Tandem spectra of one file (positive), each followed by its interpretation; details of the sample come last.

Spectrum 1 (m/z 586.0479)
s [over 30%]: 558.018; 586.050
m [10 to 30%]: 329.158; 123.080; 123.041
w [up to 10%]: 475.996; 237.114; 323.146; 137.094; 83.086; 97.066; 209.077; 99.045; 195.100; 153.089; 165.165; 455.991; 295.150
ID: Losses from the precursor: C2H4 to 558.018. Fragments with one fitting formula: 165.165 C12H21+, 99.045 C5H7O2+. It comes off at 683 s.

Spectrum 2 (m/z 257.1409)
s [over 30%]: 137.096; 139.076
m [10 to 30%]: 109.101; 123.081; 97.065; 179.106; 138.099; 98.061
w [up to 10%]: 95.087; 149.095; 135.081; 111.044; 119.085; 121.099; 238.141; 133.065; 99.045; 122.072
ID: Fragments with one fitting formula: 135.081 C9H11O+, 122.072 C6H8N3+, 109.101 C8H13+, 98.061 C5H8NO+, 97.065 C6H9O+. It comes off at 685 s.

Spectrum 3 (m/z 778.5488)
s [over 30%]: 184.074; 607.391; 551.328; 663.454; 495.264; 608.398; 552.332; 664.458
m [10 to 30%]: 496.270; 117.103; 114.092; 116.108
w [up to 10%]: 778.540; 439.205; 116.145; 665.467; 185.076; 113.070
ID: Fragments with one fitting formula: 117.103 C5H13N2O+, 116.108 C6H14NO+, 114.092 C6H12NO+. It comes off at 692 s.

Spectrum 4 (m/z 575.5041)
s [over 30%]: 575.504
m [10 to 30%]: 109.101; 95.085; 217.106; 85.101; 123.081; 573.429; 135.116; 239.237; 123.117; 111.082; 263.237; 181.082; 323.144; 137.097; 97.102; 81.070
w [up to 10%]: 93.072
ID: Tentative composition C37H67O4+. It comes off at 704 s.

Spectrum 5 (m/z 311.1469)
s [over 30%]: 181.085 [C8H14NaO3+]; 237.110 [C11H18NaO4+ (loss of C3H6O2)]; 123.042; 309.130; 183.063 [C7H12NaO4+]; 309.165; 179.066; 121.062 [C6H10NaO+]; 311.147 [precursor]; 123.081
m [10 to 30%]: 193.085 [C9H14NaO3+]; 251.127 [C12H20NaO4+ (loss of C2H4O2)]; 253.141; 163.073 [C8H12NaO2+]; 253.103; 137.056; 109.100; 125.022 [C4H6NaO3+]
ID: Tentative composition C14H24NaO6+. This spectrum alone may not be enough to confirm it. (p = 0.67). It comes off at 785 s.

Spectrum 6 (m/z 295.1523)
s [over 30%]: 237.110 [C11H18NaO4+ (loss of C3H6O)]; 179.068 [C8H12NaO3+]; 293.136; 235.132; 235.094 [C11H16NaO4+ (loss of C3H8O)]; 293.173; 123.043
m [10 to 30%]: 295.153 [precursor]; 123.080; 195.101 [C11H15O3+]; 179.105 [C9H16NaO2+]; 207.101; 181.083 [C8H14NaO3+]; 238.112; 221.116 [C11H18NaO3+ (loss of C3H6O2)]; 121.102 [C9H13+]; 109.102 [C8H13+]; 193.083 [C9H14NaO3+]
ID: Tentative composition C14H24NaO5+. This scan alone may not settle the call. (p = 0.78). It comes off at 786 s.
Chance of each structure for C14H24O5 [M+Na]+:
0.12 1,2-bis[(4S)-2,2-dimethyl-1,3-dioxolan-4-yl]but-3-en-2-ol, C=CC(O)(CC1COC(C)(C)O1)C1COC(C)(C)O1
0.88 other

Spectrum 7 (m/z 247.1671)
s [over 30%]: 124.087 [C6H10N3+]
m [10 to 30%]: 148.087 [C8H10N3+ (loss of C4H9N3)]; 107.061 [C6H7N2+]
w [up to 10%]: 125.090; 165.113 [C8H13N4+ (loss of C4H6N2)]; 83.060; 149.090; 189.114; 66.033
ID: Tentative composition C12H19N6+. (p = 0.74). It comes off at 792 s.

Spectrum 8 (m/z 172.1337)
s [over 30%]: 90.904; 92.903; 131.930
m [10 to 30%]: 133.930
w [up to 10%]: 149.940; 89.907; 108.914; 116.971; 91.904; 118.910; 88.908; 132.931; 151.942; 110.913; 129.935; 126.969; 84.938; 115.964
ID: Tentative composition C9H18NO2+. Some main peaks are unassigned, so the spectrum may be mixed. It comes off at 793 s.

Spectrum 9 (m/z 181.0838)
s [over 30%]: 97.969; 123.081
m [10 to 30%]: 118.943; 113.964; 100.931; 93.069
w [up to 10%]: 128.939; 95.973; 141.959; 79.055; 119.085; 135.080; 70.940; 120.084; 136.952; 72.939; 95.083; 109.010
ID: Reads as inorganic or metal-containing ion. (p = 0.80). It comes off at 836 s.

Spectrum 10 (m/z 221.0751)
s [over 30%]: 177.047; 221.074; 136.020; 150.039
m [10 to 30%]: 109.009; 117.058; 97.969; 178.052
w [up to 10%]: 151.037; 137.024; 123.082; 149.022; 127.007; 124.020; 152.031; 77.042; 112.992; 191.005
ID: Tentative composition C11H13N2OS+. This scan alone may not settle the call. It comes off at 838 s.

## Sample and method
Source given for the study: food metagenome
Acquired on: maXis
Preparation in this study: Ethanol extraction; C18 reversed-phase UHPLC; Bruker maXis Impact QTOF, positive polarity, LC-MS and LC-MS/MS.
Sample: extract: ethanol; method: C18 RP-UHPLC, maXis Impact, positive mode; food: Spagetties, black beans, cooked mortadella; material: food; setting: Amazon food
Data set: UrbanizationGradient Foods
